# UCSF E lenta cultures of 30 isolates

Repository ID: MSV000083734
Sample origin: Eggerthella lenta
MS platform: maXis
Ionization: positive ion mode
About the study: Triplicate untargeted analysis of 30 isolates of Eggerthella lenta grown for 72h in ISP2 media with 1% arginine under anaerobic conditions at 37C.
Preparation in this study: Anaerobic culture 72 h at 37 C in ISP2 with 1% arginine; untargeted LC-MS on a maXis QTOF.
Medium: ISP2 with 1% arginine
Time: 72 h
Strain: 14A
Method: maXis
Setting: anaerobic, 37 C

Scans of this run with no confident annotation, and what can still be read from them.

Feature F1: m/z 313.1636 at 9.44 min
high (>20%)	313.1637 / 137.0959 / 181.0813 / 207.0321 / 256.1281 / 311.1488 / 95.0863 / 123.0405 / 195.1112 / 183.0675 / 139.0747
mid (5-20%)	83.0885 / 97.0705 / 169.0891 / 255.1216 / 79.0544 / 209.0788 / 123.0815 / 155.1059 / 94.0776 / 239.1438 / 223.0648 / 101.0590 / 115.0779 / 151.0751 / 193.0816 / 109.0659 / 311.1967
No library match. No confident formula. Low-mass fragments fit 123.0815 C8H11O+, 95.0863 C7H11+, 79.0544 C6H7+.

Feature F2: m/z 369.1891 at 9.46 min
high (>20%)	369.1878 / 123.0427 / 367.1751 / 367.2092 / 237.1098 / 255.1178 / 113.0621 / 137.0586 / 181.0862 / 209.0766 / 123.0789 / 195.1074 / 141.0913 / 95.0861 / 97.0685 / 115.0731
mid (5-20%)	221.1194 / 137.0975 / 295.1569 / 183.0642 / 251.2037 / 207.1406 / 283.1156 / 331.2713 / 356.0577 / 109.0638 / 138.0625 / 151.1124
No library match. No confident formula. Low-mass fragments fit 151.1124 C10H15O+, 95.0861 C7H11+.

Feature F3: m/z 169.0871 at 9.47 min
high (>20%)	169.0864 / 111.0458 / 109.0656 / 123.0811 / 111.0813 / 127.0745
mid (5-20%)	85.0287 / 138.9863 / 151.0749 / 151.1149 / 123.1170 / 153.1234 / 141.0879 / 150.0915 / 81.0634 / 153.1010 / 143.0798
Ion formula C9H13O3+; adduct and structure open. This scan alone may not settle the call.

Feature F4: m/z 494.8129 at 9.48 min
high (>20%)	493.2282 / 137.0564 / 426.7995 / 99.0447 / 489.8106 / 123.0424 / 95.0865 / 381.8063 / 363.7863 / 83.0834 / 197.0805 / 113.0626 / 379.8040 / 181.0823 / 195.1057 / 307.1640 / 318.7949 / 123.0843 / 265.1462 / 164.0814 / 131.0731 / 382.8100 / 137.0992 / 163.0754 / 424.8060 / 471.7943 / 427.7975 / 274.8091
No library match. No confident formula. Low-mass fragments fit 99.0447 C5H7O2+, 95.0865 C7H11+.

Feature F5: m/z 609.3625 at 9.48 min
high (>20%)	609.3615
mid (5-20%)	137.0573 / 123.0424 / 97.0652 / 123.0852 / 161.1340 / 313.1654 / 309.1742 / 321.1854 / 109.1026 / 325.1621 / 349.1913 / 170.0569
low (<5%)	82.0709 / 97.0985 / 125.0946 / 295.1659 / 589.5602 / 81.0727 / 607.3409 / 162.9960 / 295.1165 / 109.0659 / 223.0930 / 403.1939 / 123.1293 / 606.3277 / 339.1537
Best ion formula, uncertain: C31H54NaO10+. This scan alone may not settle the call.

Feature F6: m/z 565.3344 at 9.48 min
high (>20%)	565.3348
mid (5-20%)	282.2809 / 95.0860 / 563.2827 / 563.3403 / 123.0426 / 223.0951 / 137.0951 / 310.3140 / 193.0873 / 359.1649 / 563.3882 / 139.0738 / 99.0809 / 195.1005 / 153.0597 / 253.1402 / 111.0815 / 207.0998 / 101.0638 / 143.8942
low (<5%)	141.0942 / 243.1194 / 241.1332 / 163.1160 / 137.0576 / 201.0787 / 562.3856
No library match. No confident formula. Low-mass fragments fit 111.0815 C7H11O+, 99.0809 C6H11O+, 95.0860 C7H11+.

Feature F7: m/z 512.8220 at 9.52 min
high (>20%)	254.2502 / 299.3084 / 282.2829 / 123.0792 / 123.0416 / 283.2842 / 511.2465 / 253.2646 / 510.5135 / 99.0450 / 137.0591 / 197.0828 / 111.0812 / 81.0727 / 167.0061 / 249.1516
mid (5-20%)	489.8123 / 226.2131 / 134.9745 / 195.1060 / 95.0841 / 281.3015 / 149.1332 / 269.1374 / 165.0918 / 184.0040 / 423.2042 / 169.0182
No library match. No confident formula. Low-mass fragments fit 149.1332 C11H17+, 111.0812 C7H11O+, 99.0450 C5H7O2+.

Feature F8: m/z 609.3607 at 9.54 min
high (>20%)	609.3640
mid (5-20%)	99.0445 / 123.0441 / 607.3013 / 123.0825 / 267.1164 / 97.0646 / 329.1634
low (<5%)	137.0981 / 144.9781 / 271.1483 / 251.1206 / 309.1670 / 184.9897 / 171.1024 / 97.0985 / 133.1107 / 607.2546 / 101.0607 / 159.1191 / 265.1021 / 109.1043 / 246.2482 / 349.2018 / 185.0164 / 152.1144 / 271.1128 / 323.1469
Best ion formula, uncertain: C31H54NaO10+. This scan alone may not settle the call.

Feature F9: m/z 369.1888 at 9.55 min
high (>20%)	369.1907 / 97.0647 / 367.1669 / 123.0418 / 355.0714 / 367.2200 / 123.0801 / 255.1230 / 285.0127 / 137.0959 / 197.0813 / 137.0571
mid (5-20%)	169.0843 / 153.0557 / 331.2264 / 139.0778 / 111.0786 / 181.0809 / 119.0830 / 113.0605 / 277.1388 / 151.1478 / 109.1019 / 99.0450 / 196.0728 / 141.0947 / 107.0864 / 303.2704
Best ion formula, uncertain: C19H29O7+. This scan alone may not settle the call.

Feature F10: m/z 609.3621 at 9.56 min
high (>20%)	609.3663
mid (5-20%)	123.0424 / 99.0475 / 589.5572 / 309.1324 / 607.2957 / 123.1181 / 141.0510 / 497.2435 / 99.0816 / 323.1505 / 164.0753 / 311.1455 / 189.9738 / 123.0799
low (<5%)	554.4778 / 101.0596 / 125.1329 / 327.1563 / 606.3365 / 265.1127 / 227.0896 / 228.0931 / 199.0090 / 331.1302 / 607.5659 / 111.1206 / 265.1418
Best ion formula, uncertain: C31H54NaO10+.

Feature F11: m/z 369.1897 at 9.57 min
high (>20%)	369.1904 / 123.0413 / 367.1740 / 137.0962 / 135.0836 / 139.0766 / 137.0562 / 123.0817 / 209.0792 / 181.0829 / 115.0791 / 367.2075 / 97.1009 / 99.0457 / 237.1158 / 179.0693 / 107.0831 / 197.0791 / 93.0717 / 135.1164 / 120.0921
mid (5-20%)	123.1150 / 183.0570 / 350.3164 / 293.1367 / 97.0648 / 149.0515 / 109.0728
Best ion formula, uncertain: C19H29O7+. This scan alone may not settle the call.

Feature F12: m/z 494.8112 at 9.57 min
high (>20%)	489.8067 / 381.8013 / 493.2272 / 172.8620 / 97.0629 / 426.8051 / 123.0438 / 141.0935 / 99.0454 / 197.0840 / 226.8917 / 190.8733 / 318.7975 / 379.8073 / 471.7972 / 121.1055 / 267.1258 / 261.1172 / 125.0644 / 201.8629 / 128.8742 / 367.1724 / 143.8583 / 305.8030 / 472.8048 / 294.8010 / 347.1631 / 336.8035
Reads as inorganic or metal-containing ion.

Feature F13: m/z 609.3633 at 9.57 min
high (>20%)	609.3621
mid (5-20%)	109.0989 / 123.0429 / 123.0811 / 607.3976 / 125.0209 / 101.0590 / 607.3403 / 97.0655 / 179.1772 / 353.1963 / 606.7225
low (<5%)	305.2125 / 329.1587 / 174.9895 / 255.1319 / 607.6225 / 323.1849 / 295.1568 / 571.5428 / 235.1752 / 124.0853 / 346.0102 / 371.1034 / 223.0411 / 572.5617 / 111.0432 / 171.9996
Best ion formula, uncertain: C31H54NaO10+. This scan alone may not settle the call.

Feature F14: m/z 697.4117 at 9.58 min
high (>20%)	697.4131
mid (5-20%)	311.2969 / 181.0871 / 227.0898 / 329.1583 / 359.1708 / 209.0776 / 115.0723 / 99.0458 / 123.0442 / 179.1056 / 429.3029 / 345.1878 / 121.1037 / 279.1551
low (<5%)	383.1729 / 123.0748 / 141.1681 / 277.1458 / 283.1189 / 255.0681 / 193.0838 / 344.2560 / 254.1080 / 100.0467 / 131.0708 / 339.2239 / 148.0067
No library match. No confident formula. Low-mass fragments fit 131.0708 C6H11O3+.

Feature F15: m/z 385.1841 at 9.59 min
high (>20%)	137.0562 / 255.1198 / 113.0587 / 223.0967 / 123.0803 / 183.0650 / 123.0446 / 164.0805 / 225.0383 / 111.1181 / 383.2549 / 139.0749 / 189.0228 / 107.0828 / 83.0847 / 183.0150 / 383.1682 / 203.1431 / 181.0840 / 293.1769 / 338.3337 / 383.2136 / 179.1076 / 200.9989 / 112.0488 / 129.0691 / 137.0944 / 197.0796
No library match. No confident formula. Low-mass fragments fit 123.0446 C7H7O2+, 111.1181 C8H15+, 83.0847 C6H11+.

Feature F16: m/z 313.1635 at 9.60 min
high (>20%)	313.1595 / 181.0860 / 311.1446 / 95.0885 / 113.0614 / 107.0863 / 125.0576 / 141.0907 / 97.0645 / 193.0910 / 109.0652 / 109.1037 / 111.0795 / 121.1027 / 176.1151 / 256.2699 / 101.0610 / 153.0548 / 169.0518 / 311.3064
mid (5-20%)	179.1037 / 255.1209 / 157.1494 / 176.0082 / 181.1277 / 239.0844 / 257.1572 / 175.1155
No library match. No confident formula. Low-mass fragments fit 109.0652 C7H9O+, 107.0863 C8H11+.

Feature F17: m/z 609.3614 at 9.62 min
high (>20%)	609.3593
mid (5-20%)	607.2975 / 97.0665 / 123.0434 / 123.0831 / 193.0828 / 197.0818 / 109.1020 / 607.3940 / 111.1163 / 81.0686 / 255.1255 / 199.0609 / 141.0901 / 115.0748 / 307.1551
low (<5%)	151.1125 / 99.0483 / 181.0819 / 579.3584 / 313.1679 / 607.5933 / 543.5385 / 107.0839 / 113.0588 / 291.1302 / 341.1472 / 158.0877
Best ion formula, uncertain: C31H54NaO10+. This scan alone may not settle the call.

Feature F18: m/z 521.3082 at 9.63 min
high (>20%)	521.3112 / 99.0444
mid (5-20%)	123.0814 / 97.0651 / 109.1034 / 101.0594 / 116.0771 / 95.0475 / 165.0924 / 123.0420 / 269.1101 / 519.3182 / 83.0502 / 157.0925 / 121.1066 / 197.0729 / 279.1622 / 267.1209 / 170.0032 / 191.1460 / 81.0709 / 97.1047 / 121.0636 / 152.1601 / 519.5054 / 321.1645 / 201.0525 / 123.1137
Best ion formula, uncertain: C27H46NaO8+. This scan alone may not settle the call.

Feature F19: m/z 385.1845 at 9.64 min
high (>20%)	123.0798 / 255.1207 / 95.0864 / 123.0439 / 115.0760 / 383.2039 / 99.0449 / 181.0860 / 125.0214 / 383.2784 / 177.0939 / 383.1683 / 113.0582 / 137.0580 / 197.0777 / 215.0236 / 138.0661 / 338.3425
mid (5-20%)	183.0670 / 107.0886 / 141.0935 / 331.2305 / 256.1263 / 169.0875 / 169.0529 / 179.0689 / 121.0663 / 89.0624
Best ion formula, uncertain: C19H29O8+. This scan alone may not settle the call.
